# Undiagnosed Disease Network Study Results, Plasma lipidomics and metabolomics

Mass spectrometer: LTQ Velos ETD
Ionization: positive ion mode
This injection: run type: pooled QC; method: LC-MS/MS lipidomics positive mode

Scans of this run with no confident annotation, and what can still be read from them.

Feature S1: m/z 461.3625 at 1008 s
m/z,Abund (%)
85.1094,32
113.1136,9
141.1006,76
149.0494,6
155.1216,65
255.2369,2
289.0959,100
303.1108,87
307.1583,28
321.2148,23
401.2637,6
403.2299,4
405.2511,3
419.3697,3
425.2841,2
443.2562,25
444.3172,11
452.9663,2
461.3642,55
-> Tentative composition C29H49O4+. A better scan would help confirm this. Much of the strong signal is not assigned to this ion.

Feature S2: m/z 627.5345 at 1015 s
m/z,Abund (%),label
91.0540,18,C7H7+
93.0697,11,C7H9+
95.0853,29,C7H11+
97.1010,10,C7H13+
105.0697,15,C8H9+
107.0854,8,C8H11+
109.1011,17,C8H13+
111.1169,5,C8H15+
117.0699,8,C9H9+
119.0856,23,C9H11+
121.1012,9,C9H13+
123.1169,10,C9H15+
131.0856,8,C10H11+
133.1013,18,C10H13+
145.1013,6,C11H13+
147.1170,9,C11H15+
171.1169,5,C13H15+
203.1796,20,C15H23+
267.2684,6,C18H35O+
341.3055,100,C21H41O3+
395.3161,10,C24H43O4+
627.5350,39,precursor
-> Tentative composition C41H71O4+.

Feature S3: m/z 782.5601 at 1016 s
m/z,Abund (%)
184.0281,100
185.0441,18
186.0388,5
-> Tentative composition C44H79NO8P+. What was isolated is the M+2 isotope of that ion. Estimated probability 0.61.

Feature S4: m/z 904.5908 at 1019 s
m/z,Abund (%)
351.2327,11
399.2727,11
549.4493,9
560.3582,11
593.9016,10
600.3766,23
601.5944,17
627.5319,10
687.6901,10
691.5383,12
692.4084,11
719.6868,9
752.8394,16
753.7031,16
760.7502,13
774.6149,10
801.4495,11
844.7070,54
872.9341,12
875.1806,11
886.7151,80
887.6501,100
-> Tentative composition C47H87NO13P+. Much of the strong signal is not assigned to this ion.

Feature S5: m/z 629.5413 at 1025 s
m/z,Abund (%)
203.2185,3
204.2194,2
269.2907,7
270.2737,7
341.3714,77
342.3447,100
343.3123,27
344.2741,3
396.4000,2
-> Tentative composition C41H71O4+. What was isolated is the M+2 isotope of that ion.

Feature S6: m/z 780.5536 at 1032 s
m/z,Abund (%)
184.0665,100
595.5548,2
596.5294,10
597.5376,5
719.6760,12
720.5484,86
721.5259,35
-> Tentative composition C44H79NO8P+.

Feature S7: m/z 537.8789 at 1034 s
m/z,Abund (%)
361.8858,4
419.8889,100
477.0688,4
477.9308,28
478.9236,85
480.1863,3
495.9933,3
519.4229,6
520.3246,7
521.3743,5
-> Reads as inorganic or metal-containing ion. Estimated probability 0.65.

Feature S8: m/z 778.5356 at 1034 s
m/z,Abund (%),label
146.9820,56,C2H5NaO4P+
184.0734,2,
465.2384,3,
573.4880,31,C37H65O4+
595.4705,100,
719.4629,48,C39H69NaO8P+ loss of C3H9N
778.5363,25,precursor
-> Tentative composition C42H78NNaO8P+. Likely class: Glycerophospholipids. Estimated probability 0.51.

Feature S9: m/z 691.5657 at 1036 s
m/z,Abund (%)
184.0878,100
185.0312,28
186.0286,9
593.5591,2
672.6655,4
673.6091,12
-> Reads as inorganic or metal-containing ion. A better scan would help confirm this. Estimated probability 0.78.

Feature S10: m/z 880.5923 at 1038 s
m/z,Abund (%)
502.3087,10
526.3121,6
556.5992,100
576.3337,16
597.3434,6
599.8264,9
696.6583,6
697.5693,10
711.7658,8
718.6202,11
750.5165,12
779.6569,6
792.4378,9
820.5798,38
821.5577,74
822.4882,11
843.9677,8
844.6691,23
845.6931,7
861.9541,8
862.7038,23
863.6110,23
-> Tentative composition C45H87NO13P+. A better scan would help confirm this.

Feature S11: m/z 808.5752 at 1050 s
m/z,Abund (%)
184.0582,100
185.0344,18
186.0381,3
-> Tentative composition C46H81NO8P+. What was isolated is the M+2 isotope of that ion.

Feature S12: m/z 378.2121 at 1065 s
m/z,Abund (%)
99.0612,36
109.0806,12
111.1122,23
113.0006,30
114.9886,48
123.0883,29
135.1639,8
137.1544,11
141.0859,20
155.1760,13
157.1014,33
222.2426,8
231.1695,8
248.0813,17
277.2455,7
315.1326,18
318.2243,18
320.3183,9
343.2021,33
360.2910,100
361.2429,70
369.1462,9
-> Tentative composition C17H32NO8+. A better scan would help confirm this.

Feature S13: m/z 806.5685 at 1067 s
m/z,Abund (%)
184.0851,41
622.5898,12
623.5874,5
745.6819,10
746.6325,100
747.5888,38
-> Tentative composition C46H81NO8P+. Much of the strong signal is not assigned to this ion.

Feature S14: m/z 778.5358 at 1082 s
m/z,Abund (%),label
146.9820,60,C2H5NaO4P+
184.0736,11,
313.2742,4,C19H37O3+
463.2223,5,C23H37NaO6P+
573.4882,28,C37H65O4+
595.4706,100,
719.4631,21,C39H69NaO8P+ loss of C3H9N
778.5361,6,precursor
-> Tentative composition C42H78NNaO8P+. Likely class: Glycerophospholipids. Estimated probability 0.51.

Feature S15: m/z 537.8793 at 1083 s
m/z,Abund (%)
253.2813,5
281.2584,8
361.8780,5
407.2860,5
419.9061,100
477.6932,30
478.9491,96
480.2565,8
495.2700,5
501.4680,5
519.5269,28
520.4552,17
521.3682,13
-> Reads as inorganic or metal-containing ion. A better scan would help confirm this. Estimated probability 0.78.

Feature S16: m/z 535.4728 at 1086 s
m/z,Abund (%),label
93.0697,6,C7H9+
95.0853,31,C7H11+
97.1010,17,C7H13+
107.0855,5,C8H11+
109.1012,34,C8H13+
111.0804,2,C7H11O+
111.1168,9,C8H15+
121.1012,24,C9H13+
123.1169,16,C9H15+
135.1169,19,C10H15+
137.1326,5,C10H17+
149.1325,7,C11H17+
151.1478,2,C11H19+
191.1797,12,C14H23+
209.1902,22,C14H25O+
235.2424,2,C17H31+
253.2531,11,C17H33O+
320.9181,2,
358.8441,2,
417.8575,7,
476.8704,7,
535.4721,100,precursor
-> Tentative composition C34H63O4+.

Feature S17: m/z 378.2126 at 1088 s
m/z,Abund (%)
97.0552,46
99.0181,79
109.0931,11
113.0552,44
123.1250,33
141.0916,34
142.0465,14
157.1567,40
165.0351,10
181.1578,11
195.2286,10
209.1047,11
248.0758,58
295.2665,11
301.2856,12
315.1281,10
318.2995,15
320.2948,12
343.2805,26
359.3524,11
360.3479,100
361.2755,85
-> By mass alone: 141.0916 C8H13O2+.

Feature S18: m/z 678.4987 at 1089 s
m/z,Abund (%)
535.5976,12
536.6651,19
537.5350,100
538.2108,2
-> Tentative composition C36H71NO8P+. What was isolated is the M+2 isotope of that ion.

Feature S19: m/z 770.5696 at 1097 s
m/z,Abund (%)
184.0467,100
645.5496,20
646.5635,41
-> Ion formula C43H81NO8P+; adduct and structure open. A better scan would help confirm this.

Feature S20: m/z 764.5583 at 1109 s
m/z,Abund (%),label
184.0370,100,C4H11NO5P+
524.3244,9,
584.6125,4,C41H78N+
623.5220,21,
705.5009,3,
734.2490,5,
-> Ion C44H79NO7P+, likely [M+H]+ of C44H78NO7P; structure open. A better scan would help confirm this. Estimated probability 0.78.

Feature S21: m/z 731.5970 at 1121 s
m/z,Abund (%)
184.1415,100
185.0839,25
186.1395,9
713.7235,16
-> Tentative composition C41H82N2O6P+. What was isolated is the M+2 isotope of that ion.

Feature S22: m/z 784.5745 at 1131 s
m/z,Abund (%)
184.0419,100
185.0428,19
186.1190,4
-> Tentative composition C44H81NO8P+. What was isolated is the M+2 isotope of that ion.
